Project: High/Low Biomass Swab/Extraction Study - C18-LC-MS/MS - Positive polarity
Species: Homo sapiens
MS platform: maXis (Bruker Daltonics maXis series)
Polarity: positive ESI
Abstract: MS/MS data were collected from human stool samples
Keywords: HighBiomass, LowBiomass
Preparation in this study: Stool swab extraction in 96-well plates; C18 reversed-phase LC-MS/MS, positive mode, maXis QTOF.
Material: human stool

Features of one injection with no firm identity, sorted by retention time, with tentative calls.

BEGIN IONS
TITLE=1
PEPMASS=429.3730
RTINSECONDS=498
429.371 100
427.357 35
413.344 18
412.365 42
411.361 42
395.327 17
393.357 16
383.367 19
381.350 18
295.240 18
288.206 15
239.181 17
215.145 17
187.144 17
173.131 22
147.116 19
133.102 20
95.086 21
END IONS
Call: Likely formula C29H48O2 ([M+H]+, ion C29H49O2+). Likely class: Steroids and steroid derivatives. This scan alone may not settle the call. Confidence 0.85.
Assigned peaks: 95.086 C7H11+; 133.102 C10H13+; 147.116 C11H15+; 173.131 C13H17+; 215.145 C15H19O+; 381.350 C28H45+ loss of CH4O2; 383.367 C28H47+ loss of CH2O2; 411.361 C29H47O+ loss of H2O; 413.344 C28H45O2+ loss of CH4; 429.371 C29H49O2+ (precursor)

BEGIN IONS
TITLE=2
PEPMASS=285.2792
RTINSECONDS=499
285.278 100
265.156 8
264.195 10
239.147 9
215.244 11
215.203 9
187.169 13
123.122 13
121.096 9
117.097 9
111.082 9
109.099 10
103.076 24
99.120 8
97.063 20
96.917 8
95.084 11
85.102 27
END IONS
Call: Composition C18H37O2+; not identified further.

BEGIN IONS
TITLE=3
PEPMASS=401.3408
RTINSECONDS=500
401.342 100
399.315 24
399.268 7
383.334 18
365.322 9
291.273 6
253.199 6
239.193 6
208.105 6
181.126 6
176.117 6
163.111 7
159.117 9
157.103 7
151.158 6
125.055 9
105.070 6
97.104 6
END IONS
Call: Ion formula probably C27H45O2+.
